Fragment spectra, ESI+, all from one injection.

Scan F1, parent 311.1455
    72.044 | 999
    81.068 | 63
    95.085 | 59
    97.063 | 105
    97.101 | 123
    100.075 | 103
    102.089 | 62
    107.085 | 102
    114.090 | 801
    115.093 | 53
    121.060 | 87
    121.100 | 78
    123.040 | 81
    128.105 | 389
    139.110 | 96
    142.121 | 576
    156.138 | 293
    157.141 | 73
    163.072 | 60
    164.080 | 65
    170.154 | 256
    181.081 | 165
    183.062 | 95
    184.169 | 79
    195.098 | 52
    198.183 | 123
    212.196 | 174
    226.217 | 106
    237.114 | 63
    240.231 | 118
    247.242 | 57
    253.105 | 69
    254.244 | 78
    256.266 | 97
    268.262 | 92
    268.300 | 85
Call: Best ion formula, uncertain: C14H24NaO6+. This scan alone may not settle the call. Observed at 390 s.

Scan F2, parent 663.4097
    123.040 | 14
    151.074 | 9 C7H12NaO2+
    155.106 | 10 C9H15O2+
    165.050 | 7
    179.071 | 7 C10H11O3+
    181.085 | 7 C10H13O3+
    195.098 | 11 C9H16NaO3+
    197.078 | 8 C8H14NaO4+
    209.077 | 8 C9H14NaO4+
    211.096 | 8 C11H15O4+
    221.113 | 9 C11H18NaO3+
    237.109 | 11 C11H18NaO4+
    251.160 | 9 C13H24NaO3+
    253.104 | 8 C11H18NaO5+
    255.120 | 9 C11H20NaO5+
    266.146 | 8
    267.122 | 9 C14H19O5+
    269.138 | 12 C14H21O5+
    279.157 | 36
    293.139 | 9 C16H21O5+
    307.152 | 20
    311.146 | 7
    325.160 | 7
    329.157 | 8
    338.341 | 13
    343.169 | 7 C24H23O2+
    345.153 | 7
    407.247 | 11
    533.270 | 15 C27H42NaO9+
    607.348 | 88 C31H52NaO10+ loss of C4H8
    608.350 | 28
    660.450 | 19
    660.534 | 8
    661.348 | 10
    661.438 | 22
    663.410 | 999 C35H60NaO10+ precursor
Call: Ion C35H60NaO10+, likely [M+Na]+ of C35H60O10; structure open. This scan alone may not settle the call. Estimated probability 0.72. Observed at 409 s.

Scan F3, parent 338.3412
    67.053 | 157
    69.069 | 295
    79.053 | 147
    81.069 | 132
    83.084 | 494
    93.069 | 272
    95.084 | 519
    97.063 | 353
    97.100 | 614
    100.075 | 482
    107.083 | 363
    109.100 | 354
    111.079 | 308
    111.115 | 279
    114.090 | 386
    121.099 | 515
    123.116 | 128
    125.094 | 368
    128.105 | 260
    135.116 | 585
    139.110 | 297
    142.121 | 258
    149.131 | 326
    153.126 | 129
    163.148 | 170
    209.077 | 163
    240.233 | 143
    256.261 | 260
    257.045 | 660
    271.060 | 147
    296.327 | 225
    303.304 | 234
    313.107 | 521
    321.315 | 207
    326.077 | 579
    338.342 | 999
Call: The ion is C22H44NO+. This scan alone may not settle the call. Observed at 412 s.

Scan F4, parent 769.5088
    123.040 | 81
    181.084 | 59 C10H13O3+
    227.071 | 60 C14H11O3+
    241.085 | 280 C15H13O3+
    259.094 | 78
    269.081 | 999 C16H13O4+
    270.083 | 169
    287.090 | 156 C16H15O5+
    287.163 | 62 C18H23O3+
    297.075 | 73 C17H13O5+
    305.103 | 56 C16H17O6+
    315.085 | 153 C17H15O6+
    315.157 | 264 C19H23O4+
    325.143 | 56 C20H21O4+
    333.099 | 72 C17H17O7+
    343.154 | 514 C20H23O5+
    344.158 | 119
    361.164 | 114 C20H25O6+
    371.149 | 212 C21H23O6+
    372.152 | 107
    379.101 | 52 C18H19O9+
    389.159 | 154 C21H25O7+
    389.233 | 145 C23H33O5+
    399.212 | 60 C31H27+
    417.226 | 571 C24H33O6+
    418.232 | 126
    445.222 | 316
    446.220 | 98
    491.300 | 227 C28H43O7+
    492.313 | 66
    519.292 | 266
    520.297 | 52
    729.206 | 113
    730.216 | 65
    766.519 | 148
    767.468 | 240
Call: Best ion formula, uncertain: C42H73O12+. Another ion of the same compound would help confirm this. Estimated probability 0.65. Observed at 430 s.

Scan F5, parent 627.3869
    121.061 | 39 C6H10NaO+
    123.040 | 96
    137.056 | 41
    179.103 | 70 C9H16NaO2+
    181.082 | 67 C8H14NaO3+
    193.083 | 37 C9H14NaO3+
    195.101 | 75 C11H15O3+
    197.075 | 67
    209.077 | 79 C9H14NaO4+
    223.091 | 70
    235.128 | 42 C12H20NaO3+
    237.108 | 73 C11H18NaO4+
    239.090 | 36
    253.105 | 74
    255.118 | 72 C11H20NaO5+
    261.108 | 48 C13H18NaO4+
    267.120 | 70 C12H20NaO5+
    277.138 | 39
    281.137 | 52
    293.170 | 46 C15H26NaO4+
    295.153 | 44
    309.132 | 41
    311.144 | 53
    325.129 | 46 C16H21O7+
    329.152 | 74
    341.157 | 70
    343.123 | 38
    357.144 | 35
    367.171 | 48 C17H28NaO7+
    385.184 | 44
    571.316 | 39
    572.324 | 37
    624.148 | 72
    625.149 | 359
    625.373 | 56
    627.386 | 999 C35H56NaO8+ precursor
Call: Best ion formula, uncertain: C35H56NaO8+. Estimated probability 0.57. Observed at 406 s.

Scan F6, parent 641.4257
    173.058 | 144 C11H9O2+
    187.073 | 334
    189.090 | 152 C12H13O2+
    207.103 | 130 C12H15O3+
    215.069 | 599 C13H11O3+
    217.085 | 268 C13H13O3+
    219.064 | 691 C12H11O4+
    233.080 | 956 C13H13O4+
    235.095 | 375 C13H15O4+
    243.065 | 403 C14H11O4+
    245.080 | 257 C14H13O4+
    251.089 | 125
    261.075 | 980 C14H13O5+
    261.148 | 123 C16H21O3+
    262.080 | 164
    263.090 | 895 C14H15O5+
    275.127 | 442 C16H19O4+
    276.129 | 102
    279.086 | 913 C14H15O6+
    280.089 | 131
    289.069 | 191 C15H13O6+
    289.143 | 632 C17H21O4+
    290.146 | 108
    307.081 | 999 C15H15O7+
    307.152 | 106 C17H23O5+
    308.084 | 176
    317.138 | 898 C18H21O5+
    318.142 | 173
    325.091 | 205 C15H17O8+
    335.149 | 304 C18H23O6+
    343.116 | 119 C19H19O6+
    363.216 | 244 C21H31O5+
    381.155 | 152
    391.211 | 331
    437.219 | 110
    639.387 | 374
Call: Best ion formula, uncertain: C35H61O10+. Another ion of the same compound would help confirm this. Estimated probability 0.55. Observed at 405 s.

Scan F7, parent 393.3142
    69.069 | 47 C5H9+
    107.084 | 29
    109.099 | 47
    123.039 | 34
    131.084 | 23
    145.099 | 31
    157.099 | 41
    159.079 | 23
    171.114 | 38
    173.096 | 29
    181.101 | 23
    183.115 | 51
    195.115 | 27
    197.130 | 70
    199.110 | 42
    209.130 | 26
    211.146 | 53 C16H19+
    214.134 | 42
    215.140 | 50
    223.147 | 24
    224.152 | 68
    226.169 | 37
    227.140 | 32
    229.157 | 25
    235.147 | 23
    241.158 | 57 C17H21O+
    242.163 | 28
    251.179 | 29
    253.157 | 214 C18H21O+
    254.161 | 61
    267.173 | 94 C19H23O+
    268.181 | 999 C19H24O+•
    269.185 | 240
    270.189 | 27
    391.246 | 42
    393.315 | 544 C28H41O+ precursor
Call: Ion C28H41O+, likely [M+H]+ of C28H40O; structure open. This scan alone may not settle the call. Estimated probability 0.79. Observed at 443 s.
Structure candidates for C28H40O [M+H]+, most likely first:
  0.30 ergosta-4,6,8,22-tetraen-3-one, CC(C)C(C)C=CC(C)C1CCC2C3=C(CCC21C)C1(C)CCC(=O)C=C1C=C3
  0.70 not listed

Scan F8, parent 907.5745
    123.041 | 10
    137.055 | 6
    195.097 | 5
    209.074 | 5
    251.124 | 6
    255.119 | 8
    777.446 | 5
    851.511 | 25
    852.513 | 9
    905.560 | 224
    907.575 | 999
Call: Best ion formula, uncertain: C48H84NaO14+. This scan alone may not settle the call. Observed at 442 s.

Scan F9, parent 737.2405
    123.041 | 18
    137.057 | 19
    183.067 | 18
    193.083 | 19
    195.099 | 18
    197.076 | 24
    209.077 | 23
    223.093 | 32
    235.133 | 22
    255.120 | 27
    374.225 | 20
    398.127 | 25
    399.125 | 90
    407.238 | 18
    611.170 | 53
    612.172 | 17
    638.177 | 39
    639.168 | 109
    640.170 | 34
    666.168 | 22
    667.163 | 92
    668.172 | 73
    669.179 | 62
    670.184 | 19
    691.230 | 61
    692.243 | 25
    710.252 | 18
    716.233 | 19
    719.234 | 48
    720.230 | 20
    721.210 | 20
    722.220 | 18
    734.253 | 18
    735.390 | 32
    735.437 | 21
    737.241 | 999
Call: Losses from the precursor: CH2O2 to 691.230, C5H8 to 669.179. Tentative formulas, best first: C33H41N2O17+ (87% of fragment height). Observed at 389 s.

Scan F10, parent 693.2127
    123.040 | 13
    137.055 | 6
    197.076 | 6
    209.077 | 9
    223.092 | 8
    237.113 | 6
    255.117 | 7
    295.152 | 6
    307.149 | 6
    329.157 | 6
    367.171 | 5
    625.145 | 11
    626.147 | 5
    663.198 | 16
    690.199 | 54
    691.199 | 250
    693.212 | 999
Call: Tentative formulas, best first: C31H37N2O16+ (88% of fragment height). Observed at 433 s.

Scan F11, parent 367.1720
    83.083 | 198
    95.046 | 189 C4H8NaO+
    109.103 | 215
    121.061 | 437 C6H10NaO+
    121.100 | 244
    123.040 | 999
    123.079 | 253 C8H11O+
    137.055 | 366
    139.037 | 194 C5H8NaO3+
    139.074 | 409 C8H11O2+
    153.051 | 246 C6H10NaO3+
    163.071 | 485
    165.050 | 299
    167.070 | 225 C9H11O3+
    177.086 | 366
    179.064 | 657
    181.081 | 619
    183.061 | 550 C7H12NaO4+
    193.083 | 275 C9H14NaO3+
    209.077 | 741 C9H14NaO4+
    223.092 | 454
    235.092 | 198 C11H16NaO4+
    237.107 | 932
    249.112 | 411 C14H17O4+
    251.124 | 227 C12H20NaO4+
    253.103 | 275 C11H18NaO5+
    255.115 | 227
    279.120 | 222
    284.295 | 249
    307.153 | 349
    311.142 | 225
    312.048 | 205
    313.048 | 232
    365.161 | 428
    365.195 | 325
    367.171 | 387 C17H28NaO7+ precursor
Call: Best ion formula, uncertain: C17H28NaO7+. The call may need more than this one scan. Estimated probability 0.69. Observed at 388 s.

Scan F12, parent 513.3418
    105.068 | 41
    133.063 | 187 C9H9O+
    135.042 | 77
    135.078 | 162
    137.057 | 28
    145.063 | 27
    151.073 | 71
    153.053 | 123 C8H9O3+
    161.058 | 554 C10H9O2+
    162.063 | 47
    163.074 | 575 C10H11O2+
    164.078 | 69
    179.069 | 355 C10H11O3+
    180.072 | 33
    181.048 | 999 C9H9O4+
    181.084 | 176 C10H13O3+
    182.052 | 110
    189.053 | 182 C11H9O3+
    191.069 | 138 C11H11O3+
    197.080 | 51 C10H13O4+
    207.064 | 826 C11H11O4+
    208.068 | 108
    209.079 | 330 C11H13O4+
    210.083 | 42
    225.075 | 305 C11H13O5+
    226.078 | 42
    235.059 | 521 C12H11O5+
    235.132 | 86 C14H19O3+
    236.062 | 80
    253.070 | 484 C12H13O6+
    254.073 | 67
    263.126 | 116 C15H19O4+
    264.130 | 35
    281.137 | 45 C15H21O5+
    291.121 | 39
    309.133 | 65
Call: Ion C28H49O8+, likely [M+H]+ of C28H48O8; structure open. Estimated probability 0.86. Observed at 383 s.

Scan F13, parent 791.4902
    123.040 | 7
    137.055 | 5
    197.077 | 6 C8H14NaO4+
    209.079 | 5 C9H14NaO4+
    279.158 | 6
    405.109 | 8
    661.353 | 12 C34H54NaO11+
    662.360 | 8 C34H55NaO11+•
    679.367 | 5 C34H56NaO12+
    735.426 | 57 C38H64NaO12+ loss of C4H8
    736.431 | 20
    737.433 | 7
    791.491 | 999 C42H72NaO12+ precursor
Call: Best ion formula, uncertain: C42H72NaO12+. This scan alone may not settle the call. Estimated probability 0.75. Observed at 431 s.

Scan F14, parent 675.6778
    81.069 | 54 C6H9+
    97.101 | 44 C7H13+
    111.081 | 56 C7H11O+
    111.115 | 67
    114.089 | 49
    121.100 | 76 C9H13+
    123.040 | 102
    128.105 | 64
    137.056 | 79
    142.122 | 86 C8H16NO+
    149.132 | 48 C11H17+
    163.148 | 65 C12H19+
    177.161 | 56
    181.081 | 77
    191.178 | 56 C14H23+
    193.082 | 68
    195.098 | 74
    197.080 | 57
    209.079 | 65
    223.094 | 45
    237.112 | 72
    253.102 | 51
    255.119 | 66
    267.120 | 46
    303.304 | 134 C22H39+
    321.315 | 343 C22H41O+
    322.320 | 80
    325.163 | 55
    329.151 | 71
    338.342 | 999 C22H44NO+
    339.344 | 230
    341.104 | 176
    341.158 | 72
    363.084 | 55
    369.189 | 44
    673.501 | 79
Call: Best ion formula, uncertain: C44H87N2O2+. Estimated probability 0.58. Observed at 411 s.

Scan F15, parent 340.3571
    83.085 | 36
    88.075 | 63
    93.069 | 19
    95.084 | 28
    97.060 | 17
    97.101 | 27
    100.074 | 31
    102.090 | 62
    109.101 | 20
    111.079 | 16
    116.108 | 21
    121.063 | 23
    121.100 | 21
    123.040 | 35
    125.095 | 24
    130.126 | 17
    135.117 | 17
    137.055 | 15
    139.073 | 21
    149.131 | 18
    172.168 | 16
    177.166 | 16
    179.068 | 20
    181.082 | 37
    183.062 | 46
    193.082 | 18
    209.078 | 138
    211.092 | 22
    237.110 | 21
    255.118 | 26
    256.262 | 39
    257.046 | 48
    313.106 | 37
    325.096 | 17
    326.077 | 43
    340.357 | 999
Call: Best ion formula, uncertain: C22H46NO+. The call may need more than this one scan. Observed at 437 s.

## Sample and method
Organism: Penicillium janczewskii
Instrument: impact HD
Preparation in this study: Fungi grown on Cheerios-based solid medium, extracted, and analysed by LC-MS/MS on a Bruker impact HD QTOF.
Medium: Cheerios-based medium
Material: fungal culture extract
Title: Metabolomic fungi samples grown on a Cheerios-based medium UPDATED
Keywords: Metabolomic, fungi, Microbes, Cheerios
